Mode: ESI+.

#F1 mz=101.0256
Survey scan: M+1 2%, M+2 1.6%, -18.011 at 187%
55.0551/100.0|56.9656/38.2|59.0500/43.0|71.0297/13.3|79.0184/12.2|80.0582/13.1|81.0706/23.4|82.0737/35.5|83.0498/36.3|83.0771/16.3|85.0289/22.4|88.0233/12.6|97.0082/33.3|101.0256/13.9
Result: Low-mass fragments fit 85.0289 C4H5O2+. Elutes at 35 s. Collision energy 40.

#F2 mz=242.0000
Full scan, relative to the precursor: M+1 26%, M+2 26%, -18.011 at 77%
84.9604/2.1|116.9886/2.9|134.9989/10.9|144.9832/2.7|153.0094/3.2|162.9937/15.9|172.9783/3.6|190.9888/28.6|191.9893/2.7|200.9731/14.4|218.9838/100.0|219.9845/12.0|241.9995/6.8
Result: Likely inorganic or metal-containing ion. (p = 0.80). Elutes at 42 s. Collision energy 40.

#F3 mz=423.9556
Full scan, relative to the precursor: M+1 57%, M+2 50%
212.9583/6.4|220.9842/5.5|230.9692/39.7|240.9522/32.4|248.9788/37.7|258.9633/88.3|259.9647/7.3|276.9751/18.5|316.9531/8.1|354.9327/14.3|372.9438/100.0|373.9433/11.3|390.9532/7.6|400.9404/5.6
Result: Likely inorganic or metal-containing ion. (p = 0.80). Elutes at 41 s. Collision energy 40.

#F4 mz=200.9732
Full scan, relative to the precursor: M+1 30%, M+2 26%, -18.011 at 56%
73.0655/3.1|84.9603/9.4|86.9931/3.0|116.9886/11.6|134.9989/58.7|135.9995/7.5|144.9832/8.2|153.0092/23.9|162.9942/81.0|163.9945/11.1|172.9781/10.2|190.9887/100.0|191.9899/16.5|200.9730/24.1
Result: Reads as calcium adduct ion (CaC8H3NO3+). (p = 0.88). Elutes at 37 s. Collision energy 40.

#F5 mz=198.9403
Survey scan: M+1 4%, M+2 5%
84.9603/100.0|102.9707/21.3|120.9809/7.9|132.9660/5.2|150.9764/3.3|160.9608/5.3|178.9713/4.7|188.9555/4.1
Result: Likely inorganic or metal-containing ion. (p = 0.80). Elutes at 39 s. Collision energy 40.

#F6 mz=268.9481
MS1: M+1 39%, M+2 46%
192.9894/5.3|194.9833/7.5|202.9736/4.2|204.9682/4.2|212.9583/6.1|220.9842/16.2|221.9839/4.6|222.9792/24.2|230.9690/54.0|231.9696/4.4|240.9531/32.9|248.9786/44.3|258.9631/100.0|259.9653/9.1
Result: Likely inorganic or metal-containing ion. (p = 0.80). Elutes at 38 s. Collision energy 40.

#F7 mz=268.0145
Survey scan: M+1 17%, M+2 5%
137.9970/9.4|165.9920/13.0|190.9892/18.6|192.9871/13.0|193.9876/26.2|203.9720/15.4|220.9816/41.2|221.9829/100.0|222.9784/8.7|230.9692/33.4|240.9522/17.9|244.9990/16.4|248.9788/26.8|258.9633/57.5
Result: Likely inorganic or metal-containing ion. (p = 0.80). Elutes at 42 s. Collision energy 40.

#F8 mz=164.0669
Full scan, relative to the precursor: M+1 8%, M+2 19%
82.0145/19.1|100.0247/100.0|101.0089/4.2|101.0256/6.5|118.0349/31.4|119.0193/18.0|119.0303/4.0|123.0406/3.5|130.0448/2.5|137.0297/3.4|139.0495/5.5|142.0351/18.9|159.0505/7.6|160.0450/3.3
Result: Reads as magnesium adduct ion (MgC6H10N3O+). (p = 0.87). Elutes at 38 s. Collision energy 40.

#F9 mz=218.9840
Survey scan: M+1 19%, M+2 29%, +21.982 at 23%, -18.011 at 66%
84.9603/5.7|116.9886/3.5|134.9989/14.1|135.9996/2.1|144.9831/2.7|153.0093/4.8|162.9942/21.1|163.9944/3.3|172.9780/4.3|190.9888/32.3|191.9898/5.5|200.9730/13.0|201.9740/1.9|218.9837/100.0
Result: Tentative composition C7H4N2NaO3S+. The call may need more than this one scan. (p = 0.69). Elutes at 36 s. Collision energy 40.
Annotated peaks: 218.9837: C7H4N2NaO3S+ (precursor); 190.9888: C6H4N2NaO2S+ (loss of CO); 162.9942: C5H4N2NaOS+ (loss of C2O2); 134.9989: C4H4N2NaS+ (loss of C3O3)

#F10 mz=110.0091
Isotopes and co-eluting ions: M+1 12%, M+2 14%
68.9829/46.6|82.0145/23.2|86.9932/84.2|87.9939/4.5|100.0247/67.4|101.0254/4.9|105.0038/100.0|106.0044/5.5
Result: Reads as magnesium adduct ion (MgC3H4NO2+). (p = 0.96). Elutes at 40 s. Collision energy 40.

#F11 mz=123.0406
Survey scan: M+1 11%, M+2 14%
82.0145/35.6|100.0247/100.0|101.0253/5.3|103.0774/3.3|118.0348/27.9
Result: Reads as magnesium adduct ion (MgC4H7N2O+). (p = 0.89). Elutes at 40 s. Collision energy 40.

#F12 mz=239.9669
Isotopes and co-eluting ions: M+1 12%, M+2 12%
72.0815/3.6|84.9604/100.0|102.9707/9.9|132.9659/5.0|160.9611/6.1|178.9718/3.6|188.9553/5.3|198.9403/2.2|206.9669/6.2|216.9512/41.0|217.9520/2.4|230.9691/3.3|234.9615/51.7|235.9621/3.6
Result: Likely inorganic or metal-containing ion. (p = 0.80). Elutes at 43 s. Collision energy 40.

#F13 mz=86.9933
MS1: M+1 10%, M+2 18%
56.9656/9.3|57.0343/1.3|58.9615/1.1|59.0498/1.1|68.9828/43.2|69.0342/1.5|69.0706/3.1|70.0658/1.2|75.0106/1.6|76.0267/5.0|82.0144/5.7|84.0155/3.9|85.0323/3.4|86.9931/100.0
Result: Neutral losses: H2O to 68.9828. Elutes at 37 s. Collision energy 40.

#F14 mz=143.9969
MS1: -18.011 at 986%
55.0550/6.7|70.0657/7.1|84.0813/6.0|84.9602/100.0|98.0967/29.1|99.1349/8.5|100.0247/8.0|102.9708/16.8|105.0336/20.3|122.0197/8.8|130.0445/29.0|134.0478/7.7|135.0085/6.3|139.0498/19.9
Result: No confident match or formula. Elutes at 37 s. Collision energy 40.

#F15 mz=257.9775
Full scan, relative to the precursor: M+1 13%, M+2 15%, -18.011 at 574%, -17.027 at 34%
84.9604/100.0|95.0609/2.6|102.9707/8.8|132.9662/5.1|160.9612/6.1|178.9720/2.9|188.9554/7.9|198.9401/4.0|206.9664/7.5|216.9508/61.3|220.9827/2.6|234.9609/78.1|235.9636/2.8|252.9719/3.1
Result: Likely inorganic or metal-containing ion. (p = 0.80). Elutes at 39 s. Collision energy 40.

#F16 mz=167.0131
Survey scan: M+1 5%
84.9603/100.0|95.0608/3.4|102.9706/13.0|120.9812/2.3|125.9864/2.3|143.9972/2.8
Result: Likely inorganic or metal-containing ion. (p = 0.80). Elutes at 41 s. Collision energy 40.

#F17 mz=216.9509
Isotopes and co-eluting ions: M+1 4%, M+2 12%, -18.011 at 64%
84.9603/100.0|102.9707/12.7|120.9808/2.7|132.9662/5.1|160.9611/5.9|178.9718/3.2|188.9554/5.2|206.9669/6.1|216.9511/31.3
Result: Likely inorganic or metal-containing ion. (p = 0.80). Elutes at 38 s. Collision energy 40.

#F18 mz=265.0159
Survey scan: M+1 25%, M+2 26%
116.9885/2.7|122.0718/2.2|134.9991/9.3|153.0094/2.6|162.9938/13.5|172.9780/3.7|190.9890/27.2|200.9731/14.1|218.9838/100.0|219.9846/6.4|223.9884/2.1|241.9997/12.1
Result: Likely metal adduct ion. (p = 0.66). Elutes at 42 s. Collision energy 40.

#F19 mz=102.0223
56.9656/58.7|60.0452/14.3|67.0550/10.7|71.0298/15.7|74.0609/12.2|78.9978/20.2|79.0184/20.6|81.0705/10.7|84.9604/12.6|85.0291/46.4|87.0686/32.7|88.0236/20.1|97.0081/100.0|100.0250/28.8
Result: Neutral losses: C2H7N to 56.9656. Low-mass fragments fit 67.0550 C5H7+. The spectrum may be mixed. Elutes at 35 s. Collision energy 40.

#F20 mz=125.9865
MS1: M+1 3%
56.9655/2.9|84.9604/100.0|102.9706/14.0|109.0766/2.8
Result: Reads as calcium adduct ion (CaC3H4NO2+). (p = 0.65). Elutes at 43 s. Collision energy 40.

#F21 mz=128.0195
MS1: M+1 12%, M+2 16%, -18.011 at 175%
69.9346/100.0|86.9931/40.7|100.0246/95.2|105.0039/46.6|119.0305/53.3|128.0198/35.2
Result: Reads as magnesium adduct ion (MgC3H6NO3+). (p = 0.68). Elutes at 40 s. Collision energy 40.

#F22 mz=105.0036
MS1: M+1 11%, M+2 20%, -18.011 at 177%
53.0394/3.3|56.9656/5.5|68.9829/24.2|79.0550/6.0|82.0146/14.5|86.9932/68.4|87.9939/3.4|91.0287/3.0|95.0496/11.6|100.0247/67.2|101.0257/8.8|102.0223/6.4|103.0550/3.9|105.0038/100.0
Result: Reads as magnesium adduct ion (MgC2H4NONa+). (p = 0.69). Elutes at 38 s. Collision energy 40.

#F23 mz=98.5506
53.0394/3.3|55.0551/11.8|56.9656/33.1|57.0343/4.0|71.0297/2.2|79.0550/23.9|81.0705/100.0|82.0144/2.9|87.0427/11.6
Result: No annotation. The spectrum may be mixed. Elutes at 40 s. Collision energy 40.

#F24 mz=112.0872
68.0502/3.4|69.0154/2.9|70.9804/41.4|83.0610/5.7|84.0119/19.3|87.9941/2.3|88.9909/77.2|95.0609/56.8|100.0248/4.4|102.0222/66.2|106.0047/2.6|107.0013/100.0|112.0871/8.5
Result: Ion formula C5H10N3+; adduct and structure open. Some main peaks are unassigned, so the spectrum may be mixed. The spectrum may be mixed. Elutes at 38 s. Collision energy 40.

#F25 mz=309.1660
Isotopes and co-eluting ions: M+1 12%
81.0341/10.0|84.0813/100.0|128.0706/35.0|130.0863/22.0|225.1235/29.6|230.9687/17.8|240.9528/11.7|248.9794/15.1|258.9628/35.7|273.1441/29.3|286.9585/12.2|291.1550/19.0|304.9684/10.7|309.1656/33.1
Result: Likely fructosyl-lysine, NC(CCCCNCC(=O)C(O)C(O)C(O)CO)C(=O)O (C12H24N2O7, [M+H]+). (p = 0.78). Elutes at 41 s. Collision energy 40.
Annotated peaks: 309.1656: C12H25N2O7+ (precursor); 291.1550: C12H23N2O6+ (loss of H2O); 225.1235: C11H17N2O3+ (loss of CH8O4); 130.0863: C6H12NO2+ (loss of C6H13NO5); 128.0706: C6H10NO2+ (loss of C6H15NO5); 84.0813: C5H10N+; 81.0341: C5H5O+
Possible structures for C12H24N2O7 [M+H]+ (probability): fructosyl-lysine, NC(CCCCNCC(=O)C(O)C(O)C(O)CO)C(=O)O, p=0.78; none of these, p=0.22

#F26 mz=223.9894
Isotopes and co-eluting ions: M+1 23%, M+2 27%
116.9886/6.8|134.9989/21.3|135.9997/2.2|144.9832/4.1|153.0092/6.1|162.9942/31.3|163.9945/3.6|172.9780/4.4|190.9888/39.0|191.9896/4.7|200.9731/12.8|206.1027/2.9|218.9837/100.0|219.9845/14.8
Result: Likely metal adduct ion. (p = 0.58). Elutes at 42 s. Collision energy 40.

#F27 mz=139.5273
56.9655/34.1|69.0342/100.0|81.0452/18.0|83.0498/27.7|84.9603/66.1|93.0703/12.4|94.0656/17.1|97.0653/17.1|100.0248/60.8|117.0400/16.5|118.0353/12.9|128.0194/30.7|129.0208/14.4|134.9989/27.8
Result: Unassigned. Elutes at 37 s. Collision energy 40.

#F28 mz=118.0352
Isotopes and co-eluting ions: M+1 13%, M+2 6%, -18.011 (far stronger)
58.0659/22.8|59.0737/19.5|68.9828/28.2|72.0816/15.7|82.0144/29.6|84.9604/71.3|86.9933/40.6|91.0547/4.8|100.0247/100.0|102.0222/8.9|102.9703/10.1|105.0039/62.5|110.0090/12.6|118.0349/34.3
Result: Neutral losses: H2O to 100.0247, CH5N to 86.9933, 2 H2O to 82.0144. Elutes at 39 s. Collision energy 40.

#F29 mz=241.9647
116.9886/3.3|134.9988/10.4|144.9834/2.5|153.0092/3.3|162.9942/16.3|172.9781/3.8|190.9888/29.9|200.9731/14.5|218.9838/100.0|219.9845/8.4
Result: Likely inorganic or metal-containing ion. (p = 0.80) The spectrum may be mixed. Elutes at 42 s. Collision energy 40.

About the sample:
Sample origin: Mus musculus
Acquired on: ABI Sciex 5600 TripleTOF
Sample metadata: treatment: ovariectomy plus saline injection; material: Feces; sample source: feces; chromatography: Reversed phase; ACQUITY UPLC BEH C18 (100 x 2.1mm,1.7um)
Data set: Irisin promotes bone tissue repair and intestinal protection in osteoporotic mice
